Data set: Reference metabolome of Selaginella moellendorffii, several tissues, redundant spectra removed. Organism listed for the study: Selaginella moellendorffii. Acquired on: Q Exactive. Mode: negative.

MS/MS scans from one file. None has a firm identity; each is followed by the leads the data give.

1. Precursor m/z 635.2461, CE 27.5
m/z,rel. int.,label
59.0139,0.09,C2H3O2-
70.0297,0.05,C3H4NO-
71.0138,0.05,C3H3O2-
74.0247,0.41,C2H4NO2-
89.0242,0.02,
96.9600,0.18,
98.0247,0.04,C4H4NO2-
101.0243,0.04,C4H5O3-
116.0353,0.24,C4H6NO3-
177.8366,0.02,
201.1039,0.05,C12H13N2O-
203.0826,0.70,C11H11N2O2-
245.0931,1.00,C13H13N2O3-
289.0836,0.03,
293.0450,0.03,
591.2653,0.12,
Assignment: Tentative composition C30H39N2O13-.

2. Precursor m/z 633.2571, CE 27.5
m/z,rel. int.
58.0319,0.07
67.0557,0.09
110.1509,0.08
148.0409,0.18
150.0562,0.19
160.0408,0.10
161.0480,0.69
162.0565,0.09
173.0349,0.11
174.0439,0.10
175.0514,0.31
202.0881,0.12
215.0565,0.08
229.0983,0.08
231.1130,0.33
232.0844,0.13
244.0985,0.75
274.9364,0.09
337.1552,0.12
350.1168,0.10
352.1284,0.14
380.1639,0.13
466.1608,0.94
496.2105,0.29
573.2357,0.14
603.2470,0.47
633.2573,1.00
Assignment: Mass differences fit CH2O to 603.2470, C2H4O2 to 573.2357. Small ions: 67.0557 C5H7-.

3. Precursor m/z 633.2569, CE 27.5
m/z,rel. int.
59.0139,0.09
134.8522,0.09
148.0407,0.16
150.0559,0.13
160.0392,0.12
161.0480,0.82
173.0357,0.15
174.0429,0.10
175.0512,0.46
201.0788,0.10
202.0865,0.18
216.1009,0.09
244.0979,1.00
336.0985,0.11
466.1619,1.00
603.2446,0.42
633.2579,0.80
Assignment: Small ions: 150.0559 C8H8NO2-, 59.0139 C2H3O2-.

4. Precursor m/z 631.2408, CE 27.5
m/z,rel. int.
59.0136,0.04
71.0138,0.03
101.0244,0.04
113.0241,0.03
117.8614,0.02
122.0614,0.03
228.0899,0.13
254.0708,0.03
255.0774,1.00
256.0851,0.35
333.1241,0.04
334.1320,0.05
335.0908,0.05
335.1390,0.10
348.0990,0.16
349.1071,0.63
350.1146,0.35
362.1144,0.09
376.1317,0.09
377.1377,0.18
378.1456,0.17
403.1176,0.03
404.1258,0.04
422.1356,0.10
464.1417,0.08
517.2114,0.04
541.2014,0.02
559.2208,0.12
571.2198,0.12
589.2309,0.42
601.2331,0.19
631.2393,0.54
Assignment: Mass differences fit C2H2O to 589.2309, C2H4O2 to 571.2198. Candidate ion formulas, none certain: C33H35N4O9- 0.09.

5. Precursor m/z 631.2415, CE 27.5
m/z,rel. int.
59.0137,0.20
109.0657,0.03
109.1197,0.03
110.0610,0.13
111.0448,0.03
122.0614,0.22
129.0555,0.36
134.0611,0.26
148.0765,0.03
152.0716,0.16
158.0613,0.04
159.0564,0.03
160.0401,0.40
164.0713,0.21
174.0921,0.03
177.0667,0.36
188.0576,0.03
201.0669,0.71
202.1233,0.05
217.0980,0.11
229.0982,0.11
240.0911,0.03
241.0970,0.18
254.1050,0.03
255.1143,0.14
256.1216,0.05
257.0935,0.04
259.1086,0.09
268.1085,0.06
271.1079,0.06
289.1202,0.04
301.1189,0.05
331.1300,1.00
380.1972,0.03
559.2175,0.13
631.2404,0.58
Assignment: Small ions: 152.0716 C8H10NO2-, 129.0555 C6H9O3-, 122.0614 C7H8NO-, 110.0610 C6H8NO-, 59.0137 C2H3O2-.

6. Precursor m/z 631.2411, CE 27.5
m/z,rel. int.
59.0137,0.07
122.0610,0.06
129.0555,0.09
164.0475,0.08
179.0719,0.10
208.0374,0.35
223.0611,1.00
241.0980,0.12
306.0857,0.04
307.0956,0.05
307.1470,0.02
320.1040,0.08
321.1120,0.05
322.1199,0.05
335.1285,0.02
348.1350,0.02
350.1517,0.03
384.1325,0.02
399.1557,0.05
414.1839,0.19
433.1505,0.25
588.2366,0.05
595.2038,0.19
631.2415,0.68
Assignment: Small ions: 122.0610 C7H8NO-, 59.0137 C2H3O2-. Candidate ion formulas, none certain: C33H35N4O9- 0.10.

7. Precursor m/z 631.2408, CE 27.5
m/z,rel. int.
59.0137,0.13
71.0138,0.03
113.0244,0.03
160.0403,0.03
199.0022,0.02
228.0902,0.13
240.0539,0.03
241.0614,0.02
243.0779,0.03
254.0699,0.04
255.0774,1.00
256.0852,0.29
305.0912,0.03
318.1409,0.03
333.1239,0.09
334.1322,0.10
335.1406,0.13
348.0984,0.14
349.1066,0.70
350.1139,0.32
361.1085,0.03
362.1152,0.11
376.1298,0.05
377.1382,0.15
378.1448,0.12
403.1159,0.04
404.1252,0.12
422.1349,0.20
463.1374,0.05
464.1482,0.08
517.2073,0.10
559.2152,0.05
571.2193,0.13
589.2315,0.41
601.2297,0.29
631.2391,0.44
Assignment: Mass differences fit CH2O to 601.2297, C2H2O to 589.2315, C2H4O2 to 571.2193. Small ions: 59.0137 C2H3O2-. Candidate ion formulas, none certain: C33H35N4O9- 0.08.

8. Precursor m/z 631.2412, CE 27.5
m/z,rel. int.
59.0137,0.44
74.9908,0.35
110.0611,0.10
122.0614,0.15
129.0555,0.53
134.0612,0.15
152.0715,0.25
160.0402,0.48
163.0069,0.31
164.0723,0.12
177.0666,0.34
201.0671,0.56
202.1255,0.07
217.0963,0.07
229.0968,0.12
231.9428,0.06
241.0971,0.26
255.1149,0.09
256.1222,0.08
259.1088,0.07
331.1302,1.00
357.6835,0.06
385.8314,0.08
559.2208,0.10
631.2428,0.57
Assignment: Small ions: 129.0555 C6H9O3-, 122.0614 C7H8NO-, 110.0611 C6H8NO-, 59.0137 C2H3O2-.

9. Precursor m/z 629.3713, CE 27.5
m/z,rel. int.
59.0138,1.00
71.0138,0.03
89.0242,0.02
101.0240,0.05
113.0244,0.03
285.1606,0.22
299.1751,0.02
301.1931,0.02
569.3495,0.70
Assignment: Mass differences fit C2H4O2 to 569.3495. Small ions: 59.0138 C2H3O2-. Candidate ion formulas, none certain: C37H49N4O5- 0.47.

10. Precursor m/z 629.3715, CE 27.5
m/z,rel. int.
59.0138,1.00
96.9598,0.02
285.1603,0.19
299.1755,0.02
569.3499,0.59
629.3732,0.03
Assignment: Mass differences fit C2H4O2 to 569.3499. Small ions: 59.0138 C2H3O2-.

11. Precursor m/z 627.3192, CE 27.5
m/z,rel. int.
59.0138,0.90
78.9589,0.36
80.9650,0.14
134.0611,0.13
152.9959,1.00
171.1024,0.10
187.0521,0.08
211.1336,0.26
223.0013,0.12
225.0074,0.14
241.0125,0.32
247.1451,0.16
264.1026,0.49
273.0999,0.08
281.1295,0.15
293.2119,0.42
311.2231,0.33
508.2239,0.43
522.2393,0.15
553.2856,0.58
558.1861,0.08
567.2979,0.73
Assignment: Mass differences fit C2H4O2 to 567.2979. Small ions: 59.0138 C2H3O2-.

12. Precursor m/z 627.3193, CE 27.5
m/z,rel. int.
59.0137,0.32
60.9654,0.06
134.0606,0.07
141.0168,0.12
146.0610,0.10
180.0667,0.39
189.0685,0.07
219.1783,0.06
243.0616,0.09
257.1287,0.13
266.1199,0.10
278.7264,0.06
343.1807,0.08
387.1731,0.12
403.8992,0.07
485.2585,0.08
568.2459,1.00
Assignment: Mass differences fit C3H9N to 568.2459. Small ions: 59.0137 C2H3O2-.

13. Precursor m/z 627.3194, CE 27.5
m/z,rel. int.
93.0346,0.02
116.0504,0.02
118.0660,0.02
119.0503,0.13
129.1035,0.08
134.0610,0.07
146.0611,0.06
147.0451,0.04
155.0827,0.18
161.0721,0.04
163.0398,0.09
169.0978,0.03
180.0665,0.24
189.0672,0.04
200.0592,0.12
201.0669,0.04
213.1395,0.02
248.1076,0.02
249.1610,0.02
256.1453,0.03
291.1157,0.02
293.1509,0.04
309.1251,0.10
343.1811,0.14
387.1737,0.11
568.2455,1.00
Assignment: Mass differences fit C3H9N to 568.2455. Small ions: 155.0827 C7H11N2O2-, 134.0610 C8H8NO-, 129.1035 C6H13N2O-. Candidate ion formulas, none certain: C36H43N4O6- 0.15.

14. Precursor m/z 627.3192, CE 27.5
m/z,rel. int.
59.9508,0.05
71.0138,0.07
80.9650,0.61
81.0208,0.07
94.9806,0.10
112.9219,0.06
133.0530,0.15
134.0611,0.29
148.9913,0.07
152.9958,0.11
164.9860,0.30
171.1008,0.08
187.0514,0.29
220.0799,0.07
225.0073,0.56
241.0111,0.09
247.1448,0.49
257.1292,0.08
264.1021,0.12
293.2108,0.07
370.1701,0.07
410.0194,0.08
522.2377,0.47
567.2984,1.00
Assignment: Mass differences fit C2H4O2 to 567.2984. Small ions: 71.0138 C3H3O2-.

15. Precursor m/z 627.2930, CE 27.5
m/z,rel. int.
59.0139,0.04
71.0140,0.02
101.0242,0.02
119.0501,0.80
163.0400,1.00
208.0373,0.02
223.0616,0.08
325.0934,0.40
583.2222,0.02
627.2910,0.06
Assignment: Candidate ion formulas, none certain: C33H43N2O10- 0.33.

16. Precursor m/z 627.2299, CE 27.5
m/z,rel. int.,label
59.0138,0.42,C2H3O2-
101.0242,0.03,
149.0243,0.05,C8H5O3-
150.0324,0.27,C8H6O3-•
155.1078,0.02,
164.0476,0.05,
165.0555,1.00,C9H9O3-
176.0481,0.03,
180.0428,0.02,
190.0440,0.02,
194.0582,0.20,C10H10O4-•
195.0663,0.41,C10H11O4-
209.0818,0.27,C11H13O4-
280.8743,0.02,
311.1683,0.02,
342.1102,0.10,
357.1342,0.29,C20H21O6-
405.1554,0.76,C21H25O8-
409.7361,0.02,
509.3556,0.02,
583.2227,0.04,
Assignment: Tentatively Citrusin B, COc1cc(C(O)C(CO)Oc2c(OC)cc(C=CCO)cc2OC)ccc1OC1OC(CO)C(O)C(O)C1O or a related isomer (C27H36O13, [M+CH3COO]-).
Structure candidates for C27H36O13 [M+CH3COO]-, most likely first: 38% Citrusin B, COc1cc(C(O)C(CO)Oc2c(OC)cc(C=CCO)cc2OC)ccc1OC1OC(CO)C(O)C(O)C1O; 62% other
